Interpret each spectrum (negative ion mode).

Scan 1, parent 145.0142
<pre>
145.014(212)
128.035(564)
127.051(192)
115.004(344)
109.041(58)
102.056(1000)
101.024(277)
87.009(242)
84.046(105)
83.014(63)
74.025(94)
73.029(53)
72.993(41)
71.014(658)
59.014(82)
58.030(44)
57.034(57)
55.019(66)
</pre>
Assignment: Composition C5H5O5-; not identified further. CE 27.5.

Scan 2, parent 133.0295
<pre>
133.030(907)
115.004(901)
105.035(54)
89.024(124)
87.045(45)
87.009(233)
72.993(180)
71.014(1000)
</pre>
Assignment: Ion C8H5O2-, likely [M-H]- of C8H6O2; structure open. CE 27.5.

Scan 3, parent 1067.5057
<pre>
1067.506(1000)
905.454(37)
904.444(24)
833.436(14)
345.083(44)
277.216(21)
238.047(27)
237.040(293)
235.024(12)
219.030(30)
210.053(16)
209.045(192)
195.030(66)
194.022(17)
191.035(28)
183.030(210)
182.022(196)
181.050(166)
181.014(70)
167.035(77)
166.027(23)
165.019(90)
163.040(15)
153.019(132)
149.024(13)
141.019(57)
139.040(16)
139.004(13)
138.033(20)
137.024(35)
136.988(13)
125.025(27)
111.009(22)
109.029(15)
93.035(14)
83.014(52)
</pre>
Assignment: Precursor loses C6H10O5 to 905.454. Fragments with one fitting formula: 125.025 C6H5O3-, 111.009 C5H3O3-, 83.014 C4H3O2-. Formula: undetermined. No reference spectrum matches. CE 27.5.

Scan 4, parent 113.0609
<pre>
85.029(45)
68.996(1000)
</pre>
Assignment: Ion C6H9O2-, likely [M-H]- of C6H10O2; structure open. Much of the strong signal is not assigned to this ion. CE 27.5.

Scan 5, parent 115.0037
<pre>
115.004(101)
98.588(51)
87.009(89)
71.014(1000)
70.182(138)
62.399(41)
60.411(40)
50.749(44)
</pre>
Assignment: Tentatively Fumaric acid, O=C(O)C=CC(=O)O (C4H4O4, [M-H]-). CE 27.5.
Peak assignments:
115.004 = C4H3O4- precursor
87.009 = C3H3O3- loss of CO
71.014 = C3H3O2- loss of CO2
Chance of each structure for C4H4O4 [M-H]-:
Fumaric acid, O=C(O)C=CC(=O)O 0.64
2-formyl-3-hydroxyprop-2-enoic acid, O=CC(=CO)C(=O)O 0.03
O=CC=C(O)C(=O)O (in silico) 0.03
something else 0.30

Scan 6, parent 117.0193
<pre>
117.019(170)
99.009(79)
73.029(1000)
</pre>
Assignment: [M-H]- of C4H6O4, probably Succinic acid, O=C(O)CCC(=O)O. CE 27.5.
Peak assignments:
117.019 = C4H5O4- precursor
99.009 = C4H3O3- loss of H2O
73.029 = C3H5O2- loss of CO2
Chance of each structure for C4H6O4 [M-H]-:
Succinic acid, O=C(O)CCC(=O)O 0.73
something else 0.27

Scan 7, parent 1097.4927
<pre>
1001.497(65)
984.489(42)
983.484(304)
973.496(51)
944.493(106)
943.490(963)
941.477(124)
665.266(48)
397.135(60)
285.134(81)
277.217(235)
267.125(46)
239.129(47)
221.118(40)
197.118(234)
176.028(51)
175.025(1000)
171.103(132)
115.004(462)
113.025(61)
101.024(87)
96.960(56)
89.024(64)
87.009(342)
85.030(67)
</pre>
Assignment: Fragments with one fitting formula: 115.004 C4H3O4-, 113.025 C5H5O3-, 101.024 C4H5O3-, 89.024 C3H5O3-, 87.009 C3H3O3-, 85.030 C4H5O2-. Formula: undetermined. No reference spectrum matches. CE 27.5.

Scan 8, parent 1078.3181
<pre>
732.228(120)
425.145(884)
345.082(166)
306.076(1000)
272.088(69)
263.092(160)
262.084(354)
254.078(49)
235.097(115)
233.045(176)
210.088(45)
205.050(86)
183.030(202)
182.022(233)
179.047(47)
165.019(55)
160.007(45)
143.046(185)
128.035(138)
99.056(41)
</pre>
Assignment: Fragments with one fitting formula: 143.046 C5H7N2O3-, 128.035 C5H6NO3-. Formula: undetermined. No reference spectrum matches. CE 27.5.

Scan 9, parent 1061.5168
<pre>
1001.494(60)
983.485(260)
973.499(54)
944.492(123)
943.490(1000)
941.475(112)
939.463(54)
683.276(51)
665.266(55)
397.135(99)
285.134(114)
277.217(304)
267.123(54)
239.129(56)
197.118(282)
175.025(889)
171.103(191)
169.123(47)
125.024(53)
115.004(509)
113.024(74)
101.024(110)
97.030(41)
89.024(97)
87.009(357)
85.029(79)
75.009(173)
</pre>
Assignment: Fragments with one fitting formula: 125.024 C6H5O3-, 115.004 C4H3O4-, 113.024 C5H5O3-, 101.024 C4H5O3-, 89.024 C3H5O3-, 87.009 C3H3O3-, 85.029 C4H5O2-, 75.009 C2H3O3-. Formula: undetermined. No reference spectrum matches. CE 27.5.

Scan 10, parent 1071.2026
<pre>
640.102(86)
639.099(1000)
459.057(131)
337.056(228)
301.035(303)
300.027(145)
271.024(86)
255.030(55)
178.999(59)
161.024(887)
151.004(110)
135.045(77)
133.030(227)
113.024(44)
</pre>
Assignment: Ion formula probably C45H48ClO28-. CE 27.5.
Peak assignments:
301.035 = C15H9O7-
300.027 = C15H8O7-•
161.024 = C9H5O3-
135.045 = C8H7O2-
133.030 = C8H5O2-
113.024 = C5H5O3-

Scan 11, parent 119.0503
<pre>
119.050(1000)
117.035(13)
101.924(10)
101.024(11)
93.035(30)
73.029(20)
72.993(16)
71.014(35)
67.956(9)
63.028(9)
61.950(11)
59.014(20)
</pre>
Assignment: Ion C8H7O-, likely [M-H]- of C8H8O; structure open. CE 27.5.

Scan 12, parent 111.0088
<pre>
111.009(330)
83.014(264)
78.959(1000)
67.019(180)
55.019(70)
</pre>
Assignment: Ion C5H3O3-, likely [M-H]- of C5H4O3; structure open. Much of the strong signal is not assigned to this ion. CE 27.5.

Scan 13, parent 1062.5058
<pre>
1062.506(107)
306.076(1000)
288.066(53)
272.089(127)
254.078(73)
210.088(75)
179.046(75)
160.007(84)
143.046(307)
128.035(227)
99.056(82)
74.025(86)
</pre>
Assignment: Fragments with one fitting formula: 143.046 C5H7N2O3-, 128.035 C5H6NO3-, 99.056 C4H7N2O-, 74.025 C2H4NO2-. Formula: undetermined. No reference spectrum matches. CE 27.5.

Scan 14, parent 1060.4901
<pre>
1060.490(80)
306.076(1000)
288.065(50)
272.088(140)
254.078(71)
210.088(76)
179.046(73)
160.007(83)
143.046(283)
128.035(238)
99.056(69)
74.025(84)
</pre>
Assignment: Fragments with one fitting formula: 143.046 C5H7N2O3-, 128.035 C5H6NO3-, 99.056 C4H7N2O-, 74.025 C2H4NO2-. Formula: undetermined. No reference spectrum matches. CE 27.5.

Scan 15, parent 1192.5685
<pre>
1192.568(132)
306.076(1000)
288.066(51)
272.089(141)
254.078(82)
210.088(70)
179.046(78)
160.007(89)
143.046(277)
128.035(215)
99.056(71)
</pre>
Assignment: Fragments with one fitting formula: 143.046 C5H7N2O3-, 128.035 C5H6NO3-, 99.056 C4H7N2O-. Formula: undetermined. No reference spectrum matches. CE 27.5.

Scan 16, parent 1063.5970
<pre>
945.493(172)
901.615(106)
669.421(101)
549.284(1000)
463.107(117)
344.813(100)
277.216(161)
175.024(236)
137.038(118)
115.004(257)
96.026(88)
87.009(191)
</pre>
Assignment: Fragments with one fitting formula: 115.004 C4H3O4-, 87.009 C3H3O3-. Formula: undetermined. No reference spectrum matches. CE 27.5.

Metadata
Species named by the depositors: Pleuropterus multiflorus
Mass spectrometer: Q Exactive
Title: Reference metabolome of Pleuropterus multiflorus, several tissues, redundant spectra removed
